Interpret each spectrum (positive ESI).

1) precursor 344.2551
70.0656(4)[C4H8N+] 72.0812(43)[C4H10N+] 86.0966(100)[C5H12N+] 87.1000(6) 132.1024(4) 185.1655(69)[C10H21N2O+] 186.1689(8) 187.1447(6)[C9H19N2O2+] 199.1812(7)[C11H23N2O+] 213.1603(24)[C11H21N2O2+] 214.1639(3) 245.1864(6)[C12H25N2O3+]
Result: Tentatively Val-Leu-Ile, CCC(C)C(NC(=O)C(CC(C)C)NC(=O)C(N)C(C)C)C(=O)O or a related isomer (C17H33N3O4, [M+H]+).
Ranked candidates for C17H33N3O4 [M+H]+: Val-Ile-Ile, CCC(C)C(NC(=O)C(NC(=O)C(N)C(C)C)C(C)CC)C(=O)O, p=0.06 | Val-Ile-Leu, CCC(C)C(NC(=O)C(N)C(C)C)C(=O)NC(CC(C)C)C(=O)O, p=0.04 | Val-Leu-Ile, CCC(C)C(NC(=O)C(CC(C)C)NC(=O)C(N)C(C)C)C(=O)O, p=0.03 | something else, p=0.87

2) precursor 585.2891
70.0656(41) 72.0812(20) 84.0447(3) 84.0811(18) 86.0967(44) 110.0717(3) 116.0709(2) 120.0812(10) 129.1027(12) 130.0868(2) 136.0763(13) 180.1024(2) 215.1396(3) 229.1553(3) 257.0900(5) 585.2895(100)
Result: Candidate ion formulas, none certain: C25H41N6O10+ (100% of fragment height). Low-mass fragments fit 136.0763 C8H10NO+, 129.1027 C6H13N2O+, 120.0812 C8H10N+, 110.0717 C5H8N3+, 86.0967 C5H12N+, 84.0811 C5H10N+, 84.0447 C4H6NO+, 72.0812 C4H10N+, 70.0656 C4H8N+. Possible markers: 136.0763 (tyrosine immonium), 120.0812 (phenylalanine immonium), 86.0967 (leucine or isoleucine immonium).

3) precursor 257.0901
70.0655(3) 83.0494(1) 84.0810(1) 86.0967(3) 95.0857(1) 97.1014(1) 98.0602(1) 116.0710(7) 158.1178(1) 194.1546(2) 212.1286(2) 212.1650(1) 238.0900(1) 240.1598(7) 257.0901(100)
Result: Ion formula C12H14N2NaO3+; adduct and structure open. This ion alone may not settle the call.

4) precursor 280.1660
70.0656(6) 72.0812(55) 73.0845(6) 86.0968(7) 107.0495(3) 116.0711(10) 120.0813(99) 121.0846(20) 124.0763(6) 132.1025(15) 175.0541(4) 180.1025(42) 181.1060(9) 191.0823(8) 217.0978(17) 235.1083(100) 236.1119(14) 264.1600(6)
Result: Candidate ion formulas, none certain: C14H22N3O3+ (81% of fragment height). Top candidate: [M+H]+ of C14H21N3O3. If C14H22N3O3+: assigned ions: 235.1083 C12H15N2O3+, 217.0978 C12H13N2O2+, 191.0823 C10H11N2O2+, 180.1025 C10H14NO2+, 132.1025 C6H14NO2+, 124.0763 C7H10NO+, 120.0813 C8H10N+, 116.0711 C5H10NO2+, 86.0968 C5H12N+, 72.0812 C4H10N+, 70.0656 C4H8N+. Precursor loses C2H7N to 235.1083.

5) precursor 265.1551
55.0548(6)[C4H7+] 72.0812(100)[C4H10N+] 73.0845(4) 100.0759(15)[C5H10NO+] 107.0494(5)[C7H7O+] 118.0866(6)[C5H12NO2+] 120.0812(13)[C8H10N+] 122.0716(35) 144.0482(9) 165.1026(9)[C9H13N2O+] 166.0866(15)[C9H12NO2+] 207.1134(12)[C11H15N2O2+] 234.1104(3) 265.1546(4)[precursor]
Result: Tentatively Valylphenylalanine, CC(C)C(N)C(=O)NC(Cc1ccccc1)C(=O)O or a related isomer (C14H20N2O3, [M+H]+).
Ranked candidates for C14H20N2O3 [M+H]+: Valylphenylalanine, CC(C)C(N)C(=O)NC(Cc1ccccc1)C(=O)O, p=0.10 | something else, p=0.90

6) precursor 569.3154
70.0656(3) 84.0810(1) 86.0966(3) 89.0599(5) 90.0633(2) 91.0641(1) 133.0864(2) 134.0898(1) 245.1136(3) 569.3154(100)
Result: Low-mass fragments fit 133.0864 C6H13O3+, 89.0599 C4H9O2+, 86.0966 C5H12N+, 84.0810 C5H10N+, 70.0656 C4H8N+. Possible markers: 133.0864 (polyethylene glycol unit), 89.0599 (polyethylene glycol unit), 86.0966 (leucine or isoleucine immonium).

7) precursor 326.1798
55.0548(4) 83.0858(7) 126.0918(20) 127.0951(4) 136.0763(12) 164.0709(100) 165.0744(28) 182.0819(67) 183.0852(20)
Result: Candidate ion formulas, none certain: C17H28NO3S+ (63% of fragment height). Low-mass fragments fit 136.0763 C8H10NO+, 126.0918 C7H12NO+, 83.0858 C6H11+.

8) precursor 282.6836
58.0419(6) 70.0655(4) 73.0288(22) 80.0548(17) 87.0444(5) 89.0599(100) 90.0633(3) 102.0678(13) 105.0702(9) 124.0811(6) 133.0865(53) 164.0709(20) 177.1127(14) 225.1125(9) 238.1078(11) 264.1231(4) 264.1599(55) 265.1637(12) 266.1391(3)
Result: Low-mass fragments fit 73.0288 C3H5O2+.

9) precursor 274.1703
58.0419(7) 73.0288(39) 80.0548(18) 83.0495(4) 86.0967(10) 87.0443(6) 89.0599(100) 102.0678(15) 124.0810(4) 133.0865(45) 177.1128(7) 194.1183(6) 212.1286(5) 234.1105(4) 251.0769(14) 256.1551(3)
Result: Low-mass fragments fit 86.0967 C5H12N+, 73.0288 C3H5O2+.

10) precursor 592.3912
87.0443(11)[C4H7O2+] 89.0599(100)[C4H9O2+] 90.0633(4) 131.0708(4) 133.0864(64)[C6H13O3+] 134.0897(4) 177.1127(15)[C8H17O4+]
Result: C26H58NO13+; most likely C26H54O13 as [M+NH4]+. No structure assigned. Likely class: Organooxygen compounds.
Ranked candidates for C26H54O13 [M+NH4]+: CCOCCOCCOCCOCCOCCOCCOCCOCCOCCOCCOCCOCCO, p=0.43 | OCCOCCOCCOCCOCCOCCCCOCCOCCOCCOCCOCCOCCO, p=0.05 | something else, p=0.52

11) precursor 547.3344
87.0443(12)[C4H7O2+] 89.0599(100)[C4H9O2+] 90.0632(4) 103.0392(7)[C4H7O3+] 131.0708(3) 133.0864(50)[C6H13O3+] 134.0897(3) 177.1127(9)[C8H17O4+]
Result: Likely dodecaethylene glycol, OCCOCCOCCOCCOCCOCCOCCOCCOCCOCCOCCOCCO (C24H50O13, [M+H]+).
Ranked candidates for C24H50O13 [M+H]+: dodecaethylene glycol, OCCOCCOCCOCCOCCOCCOCCOCCOCCOCCOCCOCCO, p=0.84 | something else, p=0.16

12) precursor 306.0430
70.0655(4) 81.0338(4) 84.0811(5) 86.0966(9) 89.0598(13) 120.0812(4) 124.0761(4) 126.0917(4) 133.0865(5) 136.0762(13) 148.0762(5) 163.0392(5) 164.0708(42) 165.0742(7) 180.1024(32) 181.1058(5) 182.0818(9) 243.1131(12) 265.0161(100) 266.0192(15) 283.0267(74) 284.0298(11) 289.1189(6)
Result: Low-mass fragments fit 136.0762 C8H10NO+, 89.0598 C4H9O2+, 86.0966 C5H12N+.

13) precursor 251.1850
57.0341(6)[C3H5O+] 59.0497(100)[C3H7O+] 60.0530(3) 117.0913(11)[C6H13O2+] 150.1281(5) 235.1079(7) 251.1855(5)[precursor]
Result: Tentatively Tetrapropylene glycol, CC(O)COC(C)COC(C)COC(C)CO (C12H26O5, [M+H]+).
Ranked candidates for C12H26O5 [M+H]+: Tetrapropylene glycol, CC(O)COC(C)COC(C)COC(C)CO, p=0.51 | CC(O)COCC(C)OC(C)COCC(C)O, p=0.07 | 1-[2-[2-(2-hydroxypropoxy)propoxy]propoxy]propan-2-ol, CC(O)COCC(C)OCC(C)OCC(C)O, p=0.06 | 3-[3-[3-(3-hydroxypropoxy)propoxy]propoxy]propan-1-ol, OCCCOCCCOCCCOCCCO, p=0.04 | something else, p=0.32

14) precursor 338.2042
70.0656(7)[C4H8N+] 72.0812(5)[C4H10N+] 84.0811(8)[C5H10N+] 86.0967(11)[C5H12N+] 112.0372(4)[C3H7NNaO2+] 116.0710(3)[C5H10NO2+] 120.0812(6)[C8H10N+] 124.0762(6)[C7H10NO+] 126.0918(5)[C7H12NO+] 129.1028(3)[C6H13N2O+] 130.0867(2)[C6H12NO2+] 134.0970(2) 136.0763(5)[C8H10NO+] 138.0920(3)[C8H12NO+] 154.0842(15)[C6H13NNaO2+] 164.0685(2)[C7H11NNaO2+] 164.0698(4) 166.0867(2) 180.1025(2) 181.0975(2)[C9H13N2O2+] 182.0818(3)[C9H12NO3+] 194.1183(2)[C11H16NO2+] 195.1501(2) 196.0975(34)[C10H14NO3+] 197.0815(5)[C10H13O4+] 197.1009(2) 214.1080(3)[C10H16NO4+] 225.1214(49)[C9H18N2NaO3+] 226.1250(5) 321.1454(2) 338.2058(100)[precursor]
Result: C15H29N3NaO4+; most likely C15H29N3O4 as [M+Na]+. No structure assigned.

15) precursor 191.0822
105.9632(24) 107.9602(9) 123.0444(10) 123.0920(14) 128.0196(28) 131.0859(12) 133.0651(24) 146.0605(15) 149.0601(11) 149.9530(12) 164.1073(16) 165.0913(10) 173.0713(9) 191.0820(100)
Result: Ion formula C10H11N2O2+; adduct and structure open. Possibly formed in the source.

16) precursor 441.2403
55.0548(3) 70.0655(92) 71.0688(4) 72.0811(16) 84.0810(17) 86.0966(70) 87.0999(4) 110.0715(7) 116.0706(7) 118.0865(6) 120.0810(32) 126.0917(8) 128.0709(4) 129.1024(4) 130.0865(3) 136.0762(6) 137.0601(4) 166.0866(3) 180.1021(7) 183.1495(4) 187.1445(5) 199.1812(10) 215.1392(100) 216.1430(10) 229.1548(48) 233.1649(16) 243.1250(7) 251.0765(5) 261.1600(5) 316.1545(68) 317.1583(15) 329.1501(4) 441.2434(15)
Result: Candidate ion formulas, none certain: C25H33N2O5+ (87% of fragment height). Low-mass fragments fit 136.0762 C8H10NO+, 126.0917 C7H12NO+, 120.0810 C8H10N+, 118.0865 C5H12NO2+, 116.0706 C5H10NO2+, 110.0715 C5H8N3+, 86.0966 C5H12N+, 84.0810 C5H10N+, 72.0811 C4H10N+, 70.0655 C4H8N+. Possible markers: 120.0810 (phenylalanine immonium), 86.0966 (leucine or isoleucine immonium), 84.0810 (lysine or pipecolate immonium).
